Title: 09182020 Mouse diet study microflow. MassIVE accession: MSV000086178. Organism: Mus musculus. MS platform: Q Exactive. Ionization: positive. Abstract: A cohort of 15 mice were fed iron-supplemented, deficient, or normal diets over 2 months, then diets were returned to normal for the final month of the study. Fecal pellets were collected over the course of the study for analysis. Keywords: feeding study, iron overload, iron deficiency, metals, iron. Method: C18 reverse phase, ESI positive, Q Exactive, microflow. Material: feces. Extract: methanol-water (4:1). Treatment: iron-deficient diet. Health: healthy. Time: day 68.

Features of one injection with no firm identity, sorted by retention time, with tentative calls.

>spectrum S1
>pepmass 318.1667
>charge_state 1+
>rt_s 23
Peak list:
86.0970, 1.00 C5H12N+; 159.1127, 0.54 C7H15N2O2+; 173.1286, 0.40 C8H17N2O2+; 201.1233, 0.27 C9H17N2O3+; 188.0705, 0.26 C11H10NO2+;
120.0810, 0.21 C8H10N+; 84.0814, 0.21 C5H10N+; 205.0976, 0.17 C11H13N2O2+; 187.1076, 0.16 C8H15N2O3+; 129.1024, 0.12 C6H13N2O+
-> Best ion formula, uncertain: C13H24N3O6+. This scan alone may not settle the call.

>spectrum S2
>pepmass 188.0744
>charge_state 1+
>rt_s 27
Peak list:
188.0735, 1.00 precursor; 146.0601, 0.65; 84.0814, 0.61 C5H10N+; 142.0687, 0.40 C7H12NS+; 118.0655, 0.15 C8H8N+;
144.0808, 0.12; 105.0009, 0.12 C3H5O2S+; 86.9905, 0.10 C3H3OS+; 170.1175, 0.09; 138.0914, 0.09 C8H12NO+
-> Ion formula C8H14NO2S+; adduct and structure open. Likely class: Carboxylic acids and derivatives.
Ranked candidates for C8H13NO2S [M+H]+: CC(C)CC1=NC(C(=O)O)CS1: 0.17; CCCCC1=NC(C(=O)O)CS1 (in silico): 0.16; 2-butan-2-yl-4,5-dihydro-1,3-thiazole-4-carboxylic acid, CCC(C)C1=NC(C(=O)O)CS1: 0.10; 2-tert-butyl-4,5-dihydro-1,3-thiazole-4-carboxylic acid, CC(C)(C)C1=NC(C(=O)O)CS1: 0.04; not listed: 0.53

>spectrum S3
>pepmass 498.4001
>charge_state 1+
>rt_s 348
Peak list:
89.0603, 1.00 C4H9O2+; 133.0861, 0.56 C6H13O3+; 498.3990, 0.44 precursor; 453.3415, 0.41; 177.1121, 0.24 C8H17O4+;
327.2022, 0.12 C14H31O8+; 126.0220, 0.12; 215.1998, 0.12; 85.1018, 0.11 C6H13+; 259.2279, 0.09 C15H31O3+
-> Best ion formula, uncertain: C25H56NO8+.

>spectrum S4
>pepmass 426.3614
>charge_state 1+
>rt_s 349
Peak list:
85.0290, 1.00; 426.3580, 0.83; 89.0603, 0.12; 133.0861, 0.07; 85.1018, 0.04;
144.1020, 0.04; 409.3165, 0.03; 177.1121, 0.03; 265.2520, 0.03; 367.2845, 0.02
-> Fragments with one fitting formula: 133.0861 C6H13O3+, 89.0603 C4H9O2+, 85.0290 C4H5O2+.

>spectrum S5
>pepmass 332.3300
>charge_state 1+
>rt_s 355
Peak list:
332.3312, 1.00 precursor; 91.0548, 0.33 C7H7+; 240.2687, 0.24 C16H34N+
-> [M]+ of C23H42N: Benzyl-dimethyl-tetradecylammonium, CCCCCCCCCCCCCC[N+](C)(C)Cc1ccccc1, or an isomer much like it.
Ranked candidates for C23H42N [M]+: Benzyl-dimethyl-tetradecylammonium, CCCCCCCCCCCCCC[N+](C)(C)Cc1ccccc1: 0.97; not listed: 0.03

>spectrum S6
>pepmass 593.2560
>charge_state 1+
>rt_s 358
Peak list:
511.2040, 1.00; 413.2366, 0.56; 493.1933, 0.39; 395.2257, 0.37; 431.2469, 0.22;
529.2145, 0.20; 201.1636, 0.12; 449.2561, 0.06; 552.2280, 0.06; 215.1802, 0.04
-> Tentative formulas, best first: C36H38N2O4P+, score 0.08.

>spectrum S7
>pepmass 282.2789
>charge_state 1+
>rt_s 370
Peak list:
282.2795, 1.00 precursor; 97.1017, 0.42 C7H13+; 83.0860, 0.34 C6H11+; 247.2417, 0.32 C18H31+; 95.0861, 0.30 C7H11+;
135.1170, 0.28 C10H15+; 265.2529, 0.28 C18H33O+; 81.0705, 0.25 C6H9+; 121.1018, 0.21 C9H13+; 111.1169, 0.21 C8H15+
-> A weak lead: FA 18:1 amide, C18H35NO, [M+H]+.
